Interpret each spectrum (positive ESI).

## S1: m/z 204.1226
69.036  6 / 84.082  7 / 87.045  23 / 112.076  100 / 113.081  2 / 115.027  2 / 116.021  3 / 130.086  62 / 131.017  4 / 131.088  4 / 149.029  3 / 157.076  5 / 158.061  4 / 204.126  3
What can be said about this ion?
Ion formula probably C9H18NO4+. This scan alone may not settle the call. (p = 0.74). RT = 0.4 min.
Assigned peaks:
  130.086 = C6H12NO2+ loss of C3H6O2
  112.076 = C6H10NO+ loss of C3H8O3

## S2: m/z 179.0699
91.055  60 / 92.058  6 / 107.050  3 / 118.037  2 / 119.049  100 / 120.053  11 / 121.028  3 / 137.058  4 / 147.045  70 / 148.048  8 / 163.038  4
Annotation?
[M+H]+ of C10H10O3; best candidate, uncertain: Methyl 4-hydroxycinnamate, COC(=O)C=Cc1ccc(O)cc1. (p = 0.67). RT = 4.6 min.
Candidates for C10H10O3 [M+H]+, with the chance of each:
  67% Methyl 4-hydroxycinnamate, COC(=O)C=Cc1ccc(O)cc1
  33% something else
Assigned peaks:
  147.045 = C9H7O2+ loss of CH4O
  119.049 = C8H7O+ loss of C2H4O2
  91.055 = C7H7+ loss of C3H4O3

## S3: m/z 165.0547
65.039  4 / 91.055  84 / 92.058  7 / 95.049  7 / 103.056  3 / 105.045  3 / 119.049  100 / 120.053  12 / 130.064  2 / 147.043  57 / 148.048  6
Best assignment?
The ion is C9H9O3+. This scan alone may not settle the call. (p = 0.98). RT = 3.2 min.
Assigned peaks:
  147.043 = C9H7O2+ loss of H2O
  119.049 = C8H7O+ loss of CH2O2
  95.049 = C6H7O+ loss of C3H2O2
  91.055 = C7H7+ loss of C2H2O3

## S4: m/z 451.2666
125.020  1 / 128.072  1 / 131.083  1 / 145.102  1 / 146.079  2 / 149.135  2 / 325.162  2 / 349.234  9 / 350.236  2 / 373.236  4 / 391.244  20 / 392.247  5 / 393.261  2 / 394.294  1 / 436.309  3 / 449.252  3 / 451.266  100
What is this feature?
Ion C23H40NaO7+, likely [M+Na]+ of C23H40O7; structure open. RT = 5.1 min

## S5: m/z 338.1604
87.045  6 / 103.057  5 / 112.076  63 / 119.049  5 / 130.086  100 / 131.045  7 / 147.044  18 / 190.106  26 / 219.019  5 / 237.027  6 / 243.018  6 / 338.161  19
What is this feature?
Ion formula probably C17H24NO6+. (p = 0.57). RT = 3.5 min.
Assigned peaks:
  338.161 = precursor
  147.044 = C9H7O2+
  130.086 = C6H12NO2+
  119.049 = C8H7O+
  112.076 = C6H10NO+
  87.045 = C4H7O2+

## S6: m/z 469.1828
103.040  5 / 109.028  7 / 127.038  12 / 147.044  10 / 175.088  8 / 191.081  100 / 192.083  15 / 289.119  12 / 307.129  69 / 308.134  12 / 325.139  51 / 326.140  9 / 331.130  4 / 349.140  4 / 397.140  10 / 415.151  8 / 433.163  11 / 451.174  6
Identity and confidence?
Ion formula probably C21H29N2O10+. (p = 0.85). RT = 3.8 min.
Assigned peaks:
  433.163 = C21H25N2O8+ loss of 2 H2O
  415.151 = C21H23N2O7+ loss of 3 H2O
  397.140 = C21H21N2O6+ loss of H8O4
  349.140 = C17H21N2O6+
  331.130 = C17H19N2O5+
  326.140 = C19H20NO4+
  325.139 = C15H21N2O6+
  307.129 = C15H19N2O5+
  289.119 = C15H17N2O4+
  191.081 = C10H11N2O2+
  175.088 = C10H11N2O+
  147.044 = C9H7O2+
  127.038 = C6H7O3+
  109.028 = C6H5O2+
  103.040 = C4H7O3+

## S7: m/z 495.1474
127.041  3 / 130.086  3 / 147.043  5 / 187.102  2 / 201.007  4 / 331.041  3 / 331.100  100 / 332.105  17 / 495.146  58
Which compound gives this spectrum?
Tentatively 1-O-Cinnamoyl-gentiobiose, O=C(C=Cc1ccccc1)OC1OC(COC2OC(CO)C(O)C(O)C2O)C(O)C(O)C1O or a related isomer (C21H28O12, [M+Na]+). This scan alone may not settle the call. (p = 0.54). RT = 3.1 min.
Candidates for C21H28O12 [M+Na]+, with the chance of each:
  54% 1-O-Cinnamoyl-gentiobiose, O=C(C=Cc1ccccc1)OC1OC(COC2OC(CO)C(O)C(O)C2O)C(O)C(O)C1O
  46% something else
Assigned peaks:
  495.146 = precursor
  331.100 = C12H20NaO9+
  147.043 = C9H7O2+

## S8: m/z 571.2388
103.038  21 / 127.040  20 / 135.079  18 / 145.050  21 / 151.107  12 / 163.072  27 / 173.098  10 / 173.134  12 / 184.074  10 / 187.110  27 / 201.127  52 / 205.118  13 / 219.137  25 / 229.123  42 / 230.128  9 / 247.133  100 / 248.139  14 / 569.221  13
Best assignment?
Neutral losses: C12H20O10 to 247.133. No confident formula. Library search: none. RT = 4.0 min

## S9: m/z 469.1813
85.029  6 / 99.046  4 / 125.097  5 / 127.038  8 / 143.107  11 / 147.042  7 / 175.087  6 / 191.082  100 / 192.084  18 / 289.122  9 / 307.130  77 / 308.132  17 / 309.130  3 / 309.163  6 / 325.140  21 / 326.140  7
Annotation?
Ion formula probably C21H29N2O10+. (p = 0.85). RT = 3.5 min.
Assigned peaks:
  325.140 = C15H21N2O6+
  307.130 = C15H19N2O5+
  289.122 = C20H17O2+
  191.082 = C10H11N2O2+
  175.087 = C10H11N2O+
  143.107 = C8H15O2+
  125.097 = C8H13O+
  85.029 = C4H5O2+

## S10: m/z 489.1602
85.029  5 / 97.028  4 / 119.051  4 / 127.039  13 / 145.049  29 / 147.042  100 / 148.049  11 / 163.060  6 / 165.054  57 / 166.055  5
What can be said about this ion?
Neutral losses: C12H20O10 to 165.054. Low-mass fragments fit 127.039 C6H7O3+. No confident formula. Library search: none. RT = 2.1 min

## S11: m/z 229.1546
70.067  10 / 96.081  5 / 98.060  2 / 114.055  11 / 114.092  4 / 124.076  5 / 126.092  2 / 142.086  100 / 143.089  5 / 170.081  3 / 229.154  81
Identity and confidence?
[M]+ of C11H21N2O3; best candidate, uncertain: Tmap, CC(C(=O)N1CCCC1C(=O)[O-])[N+](C)(C)C. (p = 0.69). RT = 0.4 min.
Candidates, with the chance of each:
  69% Tmap, CC(C(=O)N1CCCC1C(=O)[O-])[N+](C)(C)C as [M]+
  3% C[N+](C)(C)CCC(=O)N1CCCC1C(=O)O as [M]+ (in silico)
  28% something else
Assigned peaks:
  229.154 = precursor
  142.086 = C7H12NO2+ loss of C4H9NO
  124.076 = C7H10NO+
  114.092 = C6H12NO+
  114.055 = C5H8NO2+
  96.081 = C6H10N+

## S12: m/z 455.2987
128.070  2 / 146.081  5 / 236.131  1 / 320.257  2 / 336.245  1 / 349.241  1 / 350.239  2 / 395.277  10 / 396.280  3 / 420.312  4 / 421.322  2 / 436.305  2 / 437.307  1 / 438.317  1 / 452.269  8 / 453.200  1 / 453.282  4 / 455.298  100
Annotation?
Ion C23H44NaO7+, likely [M+Na]+ of C23H44O7; structure open. RT = 5.2 min

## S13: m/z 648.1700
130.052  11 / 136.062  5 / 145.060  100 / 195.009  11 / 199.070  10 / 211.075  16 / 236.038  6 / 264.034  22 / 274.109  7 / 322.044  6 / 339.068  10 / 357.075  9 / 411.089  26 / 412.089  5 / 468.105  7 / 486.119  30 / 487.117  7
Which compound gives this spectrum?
Ion C25H34N3O15S+, likely [M+H]+ of C25H33N3O15S; structure open. Class: Carboxylic acids and derivatives. (p = 0.89). RT = 1.1 min.
Assigned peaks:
  487.117 = C23H23N2O8S+
  486.119 = C19H24N3O10S+
  468.105 = C22H18N3O9+
  357.075 = C14H17N2O7S+
  264.034 = C12H10NO4S+
  236.038 = C11H10NO3S+
  211.075 = C6H15N2O4S+
  195.009 = C7H5N3O2S+•
  130.052 = C8H6N2+•

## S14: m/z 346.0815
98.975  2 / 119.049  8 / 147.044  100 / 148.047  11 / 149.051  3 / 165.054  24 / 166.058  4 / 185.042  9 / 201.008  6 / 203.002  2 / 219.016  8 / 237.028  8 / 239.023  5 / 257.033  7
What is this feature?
No confident formula. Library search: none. RT = 2.1 min

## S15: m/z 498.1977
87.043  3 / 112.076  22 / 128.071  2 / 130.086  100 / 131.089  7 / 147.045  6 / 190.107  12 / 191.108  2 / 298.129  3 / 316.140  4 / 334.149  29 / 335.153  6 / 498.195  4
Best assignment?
Ion C23H32NO11+, likely [M+H]+ of C23H31NO11; structure open. (p = 0.75). RT = 3.2 min.
Assigned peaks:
  498.195 = precursor
  334.149 = C14H24NO8+
  316.140 = C14H22NO7+
  190.107 = C8H16NO4+
  147.045 = C9H7O2+
  130.086 = C6H12NO2+
  112.076 = C6H10NO+

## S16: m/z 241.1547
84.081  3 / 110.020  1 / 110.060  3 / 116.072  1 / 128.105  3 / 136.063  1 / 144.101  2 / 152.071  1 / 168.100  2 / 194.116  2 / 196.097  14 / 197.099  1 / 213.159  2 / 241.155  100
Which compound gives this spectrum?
The ion is C12H21N2O3+. Class: Carboxylic acids and derivatives. This scan alone may not settle the call. (p = 0.96). RT = 0.5 min.
Assigned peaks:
  241.155 = precursor
  196.097 = C10H14NO3+ loss of C2H7N
  152.071 = C8H10NO2+ loss of C4H11NO
  110.060 = C6H8NO+
  84.081 = C5H10N+

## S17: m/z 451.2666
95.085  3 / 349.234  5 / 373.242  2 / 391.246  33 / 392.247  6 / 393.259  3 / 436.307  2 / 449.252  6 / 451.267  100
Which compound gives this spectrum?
Ion C23H40NaO7+, likely [M+Na]+ of C23H40O7; structure open. (p = 0.78). RT = 5.1 min.
Assigned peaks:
  451.267 = precursor
  391.246 = C21H36NaO5+ loss of C2H4O2
  349.234 = C19H34NaO4+

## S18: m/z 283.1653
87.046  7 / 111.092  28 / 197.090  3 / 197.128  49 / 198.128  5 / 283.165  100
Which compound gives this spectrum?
Ion formula probably C14H23N2O4+. (p = 0.54). RT = 1.1 min.
Assigned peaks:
  283.165 = precursor
  197.128 = C10H17N2O2+ loss of C4H6O2
  111.092 = C6H11N2+

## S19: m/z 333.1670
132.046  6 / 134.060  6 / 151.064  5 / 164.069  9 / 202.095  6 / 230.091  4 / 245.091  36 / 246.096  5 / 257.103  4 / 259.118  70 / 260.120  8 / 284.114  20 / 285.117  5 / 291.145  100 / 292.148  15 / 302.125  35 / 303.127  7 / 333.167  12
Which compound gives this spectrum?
Ion C15H21N6O3+, likely [M+H]+ of C15H20N6O3; structure open. (p = 0.71). RT = 3.6 min.
Assigned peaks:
  333.167 = precursor
  302.125 = C14H16N5O3+ loss of CH5N
  291.145 = C14H19N4O3+ loss of CH2N2
  284.114 = C14H14N5O2+ loss of CH7NO
  259.118 = C13H15N4O2+ loss of C2H6N2O
  245.091 = C11H11N5O2+•
  134.060 = C8H8NO+
  132.046 = C8H6NO+

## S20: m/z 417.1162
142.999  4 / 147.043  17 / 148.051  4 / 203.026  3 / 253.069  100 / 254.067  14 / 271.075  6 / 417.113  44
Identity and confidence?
Ion formula probably C19H22NaO9+. (p = 0.83). RT = 4.4 min.
Assigned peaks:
  417.113 = precursor
  253.069 = C10H14NaO6+
  147.043 = C7H8NaO2+

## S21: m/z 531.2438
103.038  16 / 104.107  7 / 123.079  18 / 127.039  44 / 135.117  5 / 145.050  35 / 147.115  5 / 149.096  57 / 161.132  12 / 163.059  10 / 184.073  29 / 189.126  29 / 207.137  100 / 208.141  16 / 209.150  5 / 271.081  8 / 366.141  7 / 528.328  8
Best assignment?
Ion C25H39O12+, likely [M+H]+ of C25H38O12; structure open. (p = 0.76). RT = 3.7 min.
Assigned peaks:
  271.081 = C12H15O7+
  207.137 = C13H19O2+
  184.073 = C9H12O4+•
  163.059 = C6H11O5+
  161.132 = C12H17+
  149.096 = C10H13O+
  145.050 = C6H9O4+
  127.039 = C6H7O3+
  103.038 = C4H7O3+

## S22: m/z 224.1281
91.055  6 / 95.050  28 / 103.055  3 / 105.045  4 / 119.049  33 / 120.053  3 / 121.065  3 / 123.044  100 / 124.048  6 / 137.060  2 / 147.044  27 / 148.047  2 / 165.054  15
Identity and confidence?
Likely tyrosine betaine, C[N+](C)(C)C(Cc1ccc(O)cc1)C(=O)O (C12H18NO3, [M]+). (p = 0.72). RT = 0.4 min.
Candidates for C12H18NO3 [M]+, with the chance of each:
  72% tyrosine betaine, C[N+](C)(C)C(Cc1ccc(O)cc1)C(=O)O
  28% something else
Assigned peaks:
  165.054 = C9H9O3+ from *C(Cc1ccc(O)cc1)C(=O)O
  147.044 = C9H7O2+ loss of C3H11NO
  123.044 = C7H7O2+
  119.049 = C8H7O+
  95.050 = C6H7O+ from *c1ccc(O)cc1
  91.055 = C7H7+ benzyl/tropylium

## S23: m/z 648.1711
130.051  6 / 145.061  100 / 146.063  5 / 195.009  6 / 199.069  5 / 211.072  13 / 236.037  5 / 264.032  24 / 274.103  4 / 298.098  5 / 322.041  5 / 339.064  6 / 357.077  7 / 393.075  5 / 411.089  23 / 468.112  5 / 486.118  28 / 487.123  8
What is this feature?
Ion C25H34N3O15S+, likely [M+H]+ of C25H33N3O15S; structure open. (p = 0.89). RT = 1.1 min.
Assigned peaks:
  486.118 = C19H24N3O10S+
  393.075 = C17H17N2O7S+
  298.098 = C19H12N3O+
  236.037 = C11H10NO3S+
  211.072 = C9H11N2O4+
  145.061 = C5H9N2O3+
  130.051 = C5H8NO3+

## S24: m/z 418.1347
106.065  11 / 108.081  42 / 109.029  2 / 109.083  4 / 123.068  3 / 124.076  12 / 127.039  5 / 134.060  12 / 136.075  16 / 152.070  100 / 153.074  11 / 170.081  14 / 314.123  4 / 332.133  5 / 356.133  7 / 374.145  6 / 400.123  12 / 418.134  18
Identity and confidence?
[M+H]+ of C17H23NO11; probably Cc1ncc(COC2OC(COC(=O)CC(=O)O)C(O)C(O)C2O)c(CO)c1O or a near isomer. Class: Pyridines and derivatives. (p = 0.74). RT = 0.4 min.
Candidates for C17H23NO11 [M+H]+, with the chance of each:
  74% Cc1ncc(COC2OC(COC(=O)CC(=O)O)C(O)C(O)C2O)c(CO)c1O
  26% something else
Assigned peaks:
  418.134 = precursor
  400.123 = C17H22NO10+ loss of H2O
  374.145 = C16H24NO9+ loss of CO2
  332.133 = C14H22NO8+ loss of C3H2O3
  314.123 = C14H20NO7+
  170.081 = C8H12NO3+
  152.070 = C8H10NO2+
  136.075 = C8H10NO+
  134.060 = C8H8NO+
  127.039 = C6H7O3+
  124.076 = C7H10NO+
  108.081 = C7H10N+
  106.065 = C7H8N+

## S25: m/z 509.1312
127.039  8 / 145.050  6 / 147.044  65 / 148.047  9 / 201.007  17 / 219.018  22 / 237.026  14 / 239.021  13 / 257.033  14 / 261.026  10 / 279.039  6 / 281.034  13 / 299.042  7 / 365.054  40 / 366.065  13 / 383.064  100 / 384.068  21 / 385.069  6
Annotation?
Low-mass fragments fit 145.050 C6H9O4+, 127.039 C6H7O3+. No confident formula. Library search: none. RT = 2.1 min

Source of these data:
Source given for the study: food metagenome
Acquired on: maXis
Study design: A large collection of diverse food and beverage samples analysed by untargeted LC-MS/MS under the Global FoodOmics protocol. The data are used to build a food chemical inventory and molecular family trees (Qemistree). There is no experimental intervention.
Preparation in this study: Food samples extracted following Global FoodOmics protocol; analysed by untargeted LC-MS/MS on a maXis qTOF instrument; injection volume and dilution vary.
Run details: material: avocado; method: dilution 1x
Data set: GFOP - subsets - Qemistree
